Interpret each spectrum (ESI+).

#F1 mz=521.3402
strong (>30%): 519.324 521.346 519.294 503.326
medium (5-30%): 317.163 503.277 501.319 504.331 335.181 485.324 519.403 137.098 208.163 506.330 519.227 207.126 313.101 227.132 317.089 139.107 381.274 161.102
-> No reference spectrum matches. No confident formula. Losses from the precursor: 2 H2O to 485.324. Fragments with one fitting formula: 137.098 C9H13O+. RT 4.6 min.

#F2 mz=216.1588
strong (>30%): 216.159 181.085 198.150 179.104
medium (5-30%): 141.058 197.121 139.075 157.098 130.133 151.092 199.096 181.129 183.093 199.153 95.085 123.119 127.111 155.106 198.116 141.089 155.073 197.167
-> Tentative composition C11H22NO3+. Much of the strong signal is not assigned to this ion. RT 2.3 min.

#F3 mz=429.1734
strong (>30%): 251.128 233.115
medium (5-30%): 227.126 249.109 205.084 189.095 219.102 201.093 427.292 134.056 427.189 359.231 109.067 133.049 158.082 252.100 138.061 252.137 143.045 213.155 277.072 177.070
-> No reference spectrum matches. No confident formula. Losses from the precursor: C6H12O6 to 249.109. Fragments with one fitting formula: 109.067 C7H9O+. RT 2.7 min.

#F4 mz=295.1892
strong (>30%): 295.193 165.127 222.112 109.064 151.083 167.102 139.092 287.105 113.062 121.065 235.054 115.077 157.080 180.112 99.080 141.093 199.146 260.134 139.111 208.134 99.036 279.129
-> Tentative composition C17H27O4+. A better scan would help confirm this. RT 3.5 min.

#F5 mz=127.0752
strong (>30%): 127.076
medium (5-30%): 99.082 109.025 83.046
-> Ion C7H11O2+, likely [M+H]+ of C7H10O2; structure open. RT 0.8 min.

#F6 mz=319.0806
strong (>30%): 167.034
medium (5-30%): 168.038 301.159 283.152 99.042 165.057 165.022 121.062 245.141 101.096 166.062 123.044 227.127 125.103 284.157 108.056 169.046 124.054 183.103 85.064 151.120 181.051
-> Tentative composition C16H15O7+. A better scan would help confirm this. RT 3.1 min.

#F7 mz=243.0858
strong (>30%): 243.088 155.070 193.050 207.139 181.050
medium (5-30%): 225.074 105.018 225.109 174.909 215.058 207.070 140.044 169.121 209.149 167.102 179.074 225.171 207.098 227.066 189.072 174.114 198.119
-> Tentative composition C11H15O6+. RT 1.9 min.

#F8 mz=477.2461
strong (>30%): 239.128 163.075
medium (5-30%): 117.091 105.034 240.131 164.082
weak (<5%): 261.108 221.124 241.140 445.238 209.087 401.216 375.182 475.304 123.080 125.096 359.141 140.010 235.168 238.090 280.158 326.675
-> Tentative composition C26H37O8+. (p = 0.85). RT 4.1 min.

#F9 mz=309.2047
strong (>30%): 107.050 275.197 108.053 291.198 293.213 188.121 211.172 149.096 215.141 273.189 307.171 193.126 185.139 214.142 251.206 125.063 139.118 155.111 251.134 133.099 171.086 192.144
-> Tentative composition C18H29O4+. A better scan would help confirm this. Much of the strong signal is not assigned to this ion. RT 3.6 min.

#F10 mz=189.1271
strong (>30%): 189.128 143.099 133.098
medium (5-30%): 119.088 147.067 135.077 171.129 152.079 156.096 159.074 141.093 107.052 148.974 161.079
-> Tentative composition C13H17O+. Another ion of the same compound would help confirm this. Much of the strong signal is not assigned to this ion. RT 2.4 min.

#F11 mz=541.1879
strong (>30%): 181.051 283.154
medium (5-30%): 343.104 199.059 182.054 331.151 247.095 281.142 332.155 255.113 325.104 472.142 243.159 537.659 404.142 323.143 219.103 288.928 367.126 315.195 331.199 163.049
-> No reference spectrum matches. Tentative formulas, best first: C20H33N2O15+, score 0.11. RT 2.9 min.

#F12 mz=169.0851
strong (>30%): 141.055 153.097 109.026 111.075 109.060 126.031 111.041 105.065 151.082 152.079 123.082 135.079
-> Tentative composition C9H13O3+. RT 2.0 min.

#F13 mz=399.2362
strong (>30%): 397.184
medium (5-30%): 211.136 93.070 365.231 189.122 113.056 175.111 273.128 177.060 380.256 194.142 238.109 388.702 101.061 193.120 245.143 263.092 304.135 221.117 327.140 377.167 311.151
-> Tentative composition C21H35O7+. Another ion of the same compound would help confirm this. RT 4.6 min.

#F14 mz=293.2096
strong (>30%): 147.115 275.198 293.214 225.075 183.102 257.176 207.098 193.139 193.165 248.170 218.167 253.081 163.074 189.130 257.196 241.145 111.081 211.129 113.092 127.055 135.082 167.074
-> Tentative composition C18H29O3+. A better scan would help confirm this. Much of the strong signal is not assigned to this ion. RT 3.5 min.

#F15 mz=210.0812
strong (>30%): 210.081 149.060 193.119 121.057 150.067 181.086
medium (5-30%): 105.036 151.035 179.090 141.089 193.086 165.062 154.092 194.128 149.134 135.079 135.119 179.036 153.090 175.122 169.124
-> Tentative composition C9H14NaO4+. What was isolated is the M+1 isotope of that ion. RT 2.5 min.

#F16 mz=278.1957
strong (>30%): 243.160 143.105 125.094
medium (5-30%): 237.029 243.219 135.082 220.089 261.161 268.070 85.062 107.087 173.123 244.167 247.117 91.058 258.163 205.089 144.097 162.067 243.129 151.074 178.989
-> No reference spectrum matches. No confident formula. Losses from the precursor: H2O + NH3 to 243.160. Fragments with one fitting formula: 107.087 C8H11+. RT 2.9 min.

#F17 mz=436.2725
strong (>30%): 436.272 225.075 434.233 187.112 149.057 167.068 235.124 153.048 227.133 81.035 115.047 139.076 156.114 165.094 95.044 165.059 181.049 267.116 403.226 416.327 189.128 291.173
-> Tentative composition C21H42NO6S+. Another ion of the same compound would help confirm this. (p = 0.61). RT 4.2 min.

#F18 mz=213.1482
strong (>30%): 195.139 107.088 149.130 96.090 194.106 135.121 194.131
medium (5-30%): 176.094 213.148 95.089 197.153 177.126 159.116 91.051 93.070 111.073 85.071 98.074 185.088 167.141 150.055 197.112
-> Composition C12H21O3+; not identified further. Much of the strong signal is not assigned to this ion. RT 4.2 min.

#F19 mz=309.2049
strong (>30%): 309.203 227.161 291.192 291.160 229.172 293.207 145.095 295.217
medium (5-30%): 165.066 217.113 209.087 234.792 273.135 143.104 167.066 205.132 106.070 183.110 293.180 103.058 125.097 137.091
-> Tentative composition C18H29O4+. A better scan would help confirm this. Much of the strong signal is not assigned to this ion. RT 4.0 min.

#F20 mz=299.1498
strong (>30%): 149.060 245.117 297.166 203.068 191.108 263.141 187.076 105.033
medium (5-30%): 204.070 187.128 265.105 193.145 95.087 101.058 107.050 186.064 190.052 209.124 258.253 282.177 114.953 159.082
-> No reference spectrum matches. No confident formula. Losses from the precursor: 3 H2O to 245.117. Fragments with one fitting formula: 95.087 C7H11+. RT 2.6 min.

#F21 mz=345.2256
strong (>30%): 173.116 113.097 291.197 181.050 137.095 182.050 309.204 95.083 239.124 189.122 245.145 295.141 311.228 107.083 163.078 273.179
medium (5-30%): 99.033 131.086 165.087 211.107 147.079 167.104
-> Possibly a dimer of the ion at 173.116. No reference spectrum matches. No confident formula. Losses from the precursor: 2 H2O to 309.204, 3 H2O to 291.197. RT 3.6 min.

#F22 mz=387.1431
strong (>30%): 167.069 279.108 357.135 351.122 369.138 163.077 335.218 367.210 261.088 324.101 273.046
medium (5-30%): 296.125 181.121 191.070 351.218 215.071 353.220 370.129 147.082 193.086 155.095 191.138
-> Tentative composition C21H23O7+. (p = 0.57). RT 3.9 min.

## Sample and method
Mass spectrometer: maXis
Run type: blank
Method: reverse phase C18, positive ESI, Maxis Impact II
Project: Lululemon clothes study
MassIVE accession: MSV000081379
